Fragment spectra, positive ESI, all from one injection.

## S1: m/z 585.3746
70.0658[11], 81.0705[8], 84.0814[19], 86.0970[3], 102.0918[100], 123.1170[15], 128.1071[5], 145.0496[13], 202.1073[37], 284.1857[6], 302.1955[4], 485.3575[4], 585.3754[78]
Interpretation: Best ion formula, uncertain: C30H53N2O9+. Elutes at 7.6 min.
Structure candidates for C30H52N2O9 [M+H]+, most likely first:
- CC1(C)CC(OC(=O)CCC(=O)OC2CC(C)(C)N(CCOC(=O)CCC(=O)O)C(C)(C)C2)CC(C)(C)N1CCO (in silico) (10%)
- not listed (90%)

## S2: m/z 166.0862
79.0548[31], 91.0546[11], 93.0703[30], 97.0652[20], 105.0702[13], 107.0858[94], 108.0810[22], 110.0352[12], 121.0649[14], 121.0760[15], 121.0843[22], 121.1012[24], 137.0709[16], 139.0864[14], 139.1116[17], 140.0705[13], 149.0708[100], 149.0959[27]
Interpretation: Likely formula C9H11NO2 ([M+H]+, ion C9H12NO2+). Elutes at 7.6 min.

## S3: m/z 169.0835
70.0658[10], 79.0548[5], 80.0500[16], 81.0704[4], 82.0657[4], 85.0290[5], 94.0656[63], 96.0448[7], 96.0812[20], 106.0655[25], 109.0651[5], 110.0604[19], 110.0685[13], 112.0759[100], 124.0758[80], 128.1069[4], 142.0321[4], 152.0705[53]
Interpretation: By mass alone: 124.0758 C7H10NO+, 112.0759 C6H10NO+, 110.0604 C6H8NO+, 96.0812 C6H10N+, 96.0448 C5H6NO+, 94.0656 C6H8N+. Elutes at 7.6 min.

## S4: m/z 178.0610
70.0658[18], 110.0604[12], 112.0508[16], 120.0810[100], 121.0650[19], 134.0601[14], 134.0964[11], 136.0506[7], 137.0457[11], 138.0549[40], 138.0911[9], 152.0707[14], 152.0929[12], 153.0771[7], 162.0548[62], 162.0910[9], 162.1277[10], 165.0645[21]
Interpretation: By mass alone: 137.0457 C5H5N4O+, 121.0650 C8H9O+, 112.0508 C4H6N3O+, 110.0604 C6H8NO+. Elutes at 7.6 min.

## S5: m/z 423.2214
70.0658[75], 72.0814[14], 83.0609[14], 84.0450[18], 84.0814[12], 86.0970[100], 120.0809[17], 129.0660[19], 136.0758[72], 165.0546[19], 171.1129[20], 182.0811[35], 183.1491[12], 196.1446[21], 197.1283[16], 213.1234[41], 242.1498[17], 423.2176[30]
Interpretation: Fragment formulas: 136.0758 C8H10NO+, 86.0970 C5H12N+, 70.0658 C4H8N+. [M+H]+ of C20H30N4O6; a weak lead is Gln-Leu-Tyr, CC(C)CC(NC(=O)C(N)CCC(N)=O)C(=O)NC(Cc1ccc(O)cc1)C(=O)O or something close to it. Likely class: Polypeptides. Elutes at 7.7 min.

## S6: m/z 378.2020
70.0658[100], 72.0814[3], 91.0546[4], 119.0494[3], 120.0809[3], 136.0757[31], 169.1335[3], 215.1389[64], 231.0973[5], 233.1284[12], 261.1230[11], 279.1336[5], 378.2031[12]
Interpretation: [M+H]+ of C19H27N3O5; a weak lead is Tyr-Pro-Val, CC(C)C(NC(=O)C1CCCN1C(=O)C(N)Cc1ccc(O)cc1)C(=O)O or something close to it. Likely class: Carboxylic acids and derivatives. Elutes at 7.7 min.
Structure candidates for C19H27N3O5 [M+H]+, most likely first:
- Tyr-Pro-Val, CC(C)C(NC(=O)C1CCCN1C(=O)C(N)Cc1ccc(O)cc1)C(=O)O (69%)
- not listed (31%)

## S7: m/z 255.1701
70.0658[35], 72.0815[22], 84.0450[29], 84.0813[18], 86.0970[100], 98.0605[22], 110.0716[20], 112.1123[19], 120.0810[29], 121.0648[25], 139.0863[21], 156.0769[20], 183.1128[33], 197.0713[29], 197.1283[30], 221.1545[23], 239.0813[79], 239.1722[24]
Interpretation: Best ion formula, uncertain: C13H23N2O3+. This ion alone may not settle the call. Elutes at 7.7 min.

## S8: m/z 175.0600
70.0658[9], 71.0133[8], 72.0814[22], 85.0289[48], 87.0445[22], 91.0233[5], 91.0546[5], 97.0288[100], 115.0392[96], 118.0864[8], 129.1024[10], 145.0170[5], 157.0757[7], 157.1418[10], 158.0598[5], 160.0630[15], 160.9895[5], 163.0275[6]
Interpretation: Likely formula C7H10O5 ([M+H]+, ion C7H11O5+). Elutes at 7.7 min.

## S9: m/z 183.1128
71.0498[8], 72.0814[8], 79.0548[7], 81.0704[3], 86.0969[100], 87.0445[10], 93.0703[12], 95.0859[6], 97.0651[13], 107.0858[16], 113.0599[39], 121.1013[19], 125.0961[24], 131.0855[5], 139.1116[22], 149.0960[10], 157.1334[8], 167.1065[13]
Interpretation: Best ion formula, uncertain: C9H15N2O2+. Elutes at 7.7 min.

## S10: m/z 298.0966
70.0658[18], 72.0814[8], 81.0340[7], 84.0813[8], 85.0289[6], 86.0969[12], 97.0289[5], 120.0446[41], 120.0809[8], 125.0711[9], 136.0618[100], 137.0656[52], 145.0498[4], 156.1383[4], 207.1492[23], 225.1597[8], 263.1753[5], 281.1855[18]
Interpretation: [M+H]+ of C11H15N5O3S; best candidate, uncertain: 5'-methylthioadenosine, CSCC1OC(n2cnc3c(N)ncnc32)C(O)C1O. Likely class: 5'-deoxyribonucleosides. Elutes at 7.7 min.
Structure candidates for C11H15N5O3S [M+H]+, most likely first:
- 5'-methylthioadenosine, CSCC1OC(n2cnc3c(N)ncnc32)C(O)C1O (58%)
- CSC1C(O)C(CO)OC1n1cnc2c(N)ncnc21 (5%)
- not listed (37%)

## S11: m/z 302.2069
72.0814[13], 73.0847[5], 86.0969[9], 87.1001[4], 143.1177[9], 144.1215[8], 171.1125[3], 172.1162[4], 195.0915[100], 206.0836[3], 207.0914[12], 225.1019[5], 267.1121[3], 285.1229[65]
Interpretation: Assigned ions: 86.0969 C5H12N+, 72.0814 C4H10N+. Likely formula C14H27N3O4 ([M+H]+, ion C14H28N3O4+). Much of the strong signal is not assigned to this ion. Elutes at 7.7 min.

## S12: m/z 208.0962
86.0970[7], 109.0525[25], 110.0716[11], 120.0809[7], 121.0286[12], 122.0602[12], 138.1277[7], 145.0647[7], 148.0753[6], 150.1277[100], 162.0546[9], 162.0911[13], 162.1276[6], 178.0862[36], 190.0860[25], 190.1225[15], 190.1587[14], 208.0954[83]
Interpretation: Mass differences fit H2O to 190.0860, CH2O to 178.0862, CH2O2 to 162.0911. By mass alone: 162.0911 C10H12NO+, 122.0602 C7H8NO+, 120.0809 C8H10N+, 86.0970 C5H12N+. Elutes at 7.8 min.

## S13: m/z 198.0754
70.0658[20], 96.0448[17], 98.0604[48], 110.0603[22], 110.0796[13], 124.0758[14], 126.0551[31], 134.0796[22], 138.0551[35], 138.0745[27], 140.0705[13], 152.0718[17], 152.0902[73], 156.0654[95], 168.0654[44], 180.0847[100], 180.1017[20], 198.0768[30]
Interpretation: Main product ions: 168.0654 C8H10NO3+, 156.0654 C7H10NO3+, 98.0604 C5H8NO+. Best ion formula, uncertain: C9H12NO4+. Elutes at 7.8 min.

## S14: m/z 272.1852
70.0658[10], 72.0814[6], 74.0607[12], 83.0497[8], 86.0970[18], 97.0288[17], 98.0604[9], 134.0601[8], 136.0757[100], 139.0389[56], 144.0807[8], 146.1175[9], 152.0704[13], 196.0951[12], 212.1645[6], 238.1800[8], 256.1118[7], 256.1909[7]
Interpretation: Best ion formula, uncertain: C14H26NO4+. Elutes at 7.8 min.

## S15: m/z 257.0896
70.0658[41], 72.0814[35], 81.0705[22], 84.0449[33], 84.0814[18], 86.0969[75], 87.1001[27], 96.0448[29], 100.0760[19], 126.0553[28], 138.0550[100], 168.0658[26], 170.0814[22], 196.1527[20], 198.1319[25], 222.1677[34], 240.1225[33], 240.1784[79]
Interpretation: Best ion formula, uncertain: C12H14N2NaO3+. This ion alone may not settle the call. Elutes at 7.8 min.

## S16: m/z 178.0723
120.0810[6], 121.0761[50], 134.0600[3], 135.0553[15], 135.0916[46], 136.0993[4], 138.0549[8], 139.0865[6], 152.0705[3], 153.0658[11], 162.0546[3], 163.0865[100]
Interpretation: By mass alone: 139.0865 C7H11N2O+, 138.0549 C7H8NO2+, 121.0761 C7H9N2+, 120.0810 C8H10N+. Elutes at 7.8 min.

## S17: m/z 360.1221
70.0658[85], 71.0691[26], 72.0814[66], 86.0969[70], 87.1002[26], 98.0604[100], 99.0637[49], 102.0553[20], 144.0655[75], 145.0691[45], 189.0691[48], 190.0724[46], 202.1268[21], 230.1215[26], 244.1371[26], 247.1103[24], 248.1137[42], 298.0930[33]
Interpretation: Fragment formulas: 144.0655 C6H10NO3+, 98.0604 C5H8NO+, 70.0658 C4H8N+. [M+H]+ of C14H21N3O6S; a weak lead is Isopenicillin N, CC1(C)SC2C(NC(=O)CCCC(N)C(=O)O)C(=O)N2C1C(=O)O or something close to it. Elutes at 7.8 min.
Structure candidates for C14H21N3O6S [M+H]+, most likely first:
- Isopenicillin N, CC1(C)SC2C(NC(=O)CCCC(N)C(=O)O)C(=O)N2C1C(=O)O (42%)
- not listed (58%)

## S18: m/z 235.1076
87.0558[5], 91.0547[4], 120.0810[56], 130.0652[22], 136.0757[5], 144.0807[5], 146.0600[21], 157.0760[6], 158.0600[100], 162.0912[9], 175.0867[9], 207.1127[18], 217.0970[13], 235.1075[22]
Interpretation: [M+H]+ of C12H14N2O3; best candidate, uncertain: Bacilsubteramide A, CC(=O)NCCC1(O)C(=O)Nc2ccccc21. Elutes at 7.8 min.
Structure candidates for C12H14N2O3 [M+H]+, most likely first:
- Bacilsubteramide A, CC(=O)NCCC1(O)C(=O)Nc2ccccc21 (62%)
- not listed (38%)

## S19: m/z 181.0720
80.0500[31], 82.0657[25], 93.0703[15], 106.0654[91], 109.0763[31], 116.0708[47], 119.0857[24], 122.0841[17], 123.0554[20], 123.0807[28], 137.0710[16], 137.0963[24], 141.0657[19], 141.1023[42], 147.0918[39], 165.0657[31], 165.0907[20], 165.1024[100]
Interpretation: Best ion formula, uncertain: C7H9N4O2+. A better scan would help confirm this. Much of the strong signal is not assigned to this ion. Elutes at 7.9 min.

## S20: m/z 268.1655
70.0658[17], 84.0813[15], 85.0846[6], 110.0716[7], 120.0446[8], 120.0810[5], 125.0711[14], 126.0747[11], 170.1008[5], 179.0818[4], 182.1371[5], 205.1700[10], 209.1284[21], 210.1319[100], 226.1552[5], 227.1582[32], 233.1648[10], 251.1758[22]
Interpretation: Best ion formula, uncertain: C13H22N3O3+. A better scan would help confirm this. Much of the strong signal is not assigned to this ion. Elutes at 7.9 min.

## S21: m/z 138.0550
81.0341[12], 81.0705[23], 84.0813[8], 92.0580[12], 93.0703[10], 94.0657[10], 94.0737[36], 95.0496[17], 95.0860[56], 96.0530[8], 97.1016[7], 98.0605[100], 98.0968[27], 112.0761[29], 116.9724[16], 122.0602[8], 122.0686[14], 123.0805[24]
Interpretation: Composition C7H8NO2+; not identified further. Much of the strong signal is not assigned to this ion. Elutes at 7.9 min.

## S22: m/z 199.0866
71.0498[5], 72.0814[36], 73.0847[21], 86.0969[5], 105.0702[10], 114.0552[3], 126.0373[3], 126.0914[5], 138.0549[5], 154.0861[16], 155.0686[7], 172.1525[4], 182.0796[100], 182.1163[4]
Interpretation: Composition C12H11N2O+; not identified further. A better scan would help confirm this. Much of the strong signal is not assigned to this ion. Elutes at 7.9 min.

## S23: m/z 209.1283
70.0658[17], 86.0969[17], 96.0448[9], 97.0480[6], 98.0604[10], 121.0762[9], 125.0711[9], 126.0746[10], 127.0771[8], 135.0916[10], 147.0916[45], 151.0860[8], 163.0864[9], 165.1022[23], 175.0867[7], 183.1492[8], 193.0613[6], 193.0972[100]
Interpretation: Best ion formula, uncertain: C11H17N2O2+. Elutes at 7.9 min.

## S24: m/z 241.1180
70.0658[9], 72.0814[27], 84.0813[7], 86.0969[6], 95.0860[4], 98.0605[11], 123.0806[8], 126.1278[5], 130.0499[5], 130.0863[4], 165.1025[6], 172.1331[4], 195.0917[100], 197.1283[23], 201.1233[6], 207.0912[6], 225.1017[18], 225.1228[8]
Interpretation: Composition C11H17N2O4+; not identified further. A better scan would help confirm this. Much of the strong signal is not assigned to this ion. Elutes at 7.9 min.

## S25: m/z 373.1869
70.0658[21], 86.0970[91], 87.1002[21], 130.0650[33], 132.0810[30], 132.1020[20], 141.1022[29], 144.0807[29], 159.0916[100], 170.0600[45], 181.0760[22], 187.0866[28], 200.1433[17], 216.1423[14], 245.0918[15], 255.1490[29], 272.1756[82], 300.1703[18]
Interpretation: Formula candidates: C19H25N4O4+ (score 0.55, explains 85%). The first would be C19H24N4O4 as [M+H]+. If C19H25N4O4+: fragments: 272.1756 C16H22N3O+, 170.0600 C11H8NO+, 159.0916 C10H11N2+, 86.0970 C5H12N+. Elutes at 7.9 min.

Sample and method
Study organism: Streptomyces
MS platform: Q Exactive
Study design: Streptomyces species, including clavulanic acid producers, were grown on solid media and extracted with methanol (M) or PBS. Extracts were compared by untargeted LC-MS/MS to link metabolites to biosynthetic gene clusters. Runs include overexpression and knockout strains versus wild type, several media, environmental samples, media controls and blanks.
Medium: MYM
Genotype: wild type
Extract: methanol
Title: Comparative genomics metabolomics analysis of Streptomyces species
Tags: Clavulanic acid, Streptomyces, Microbial metabolomics
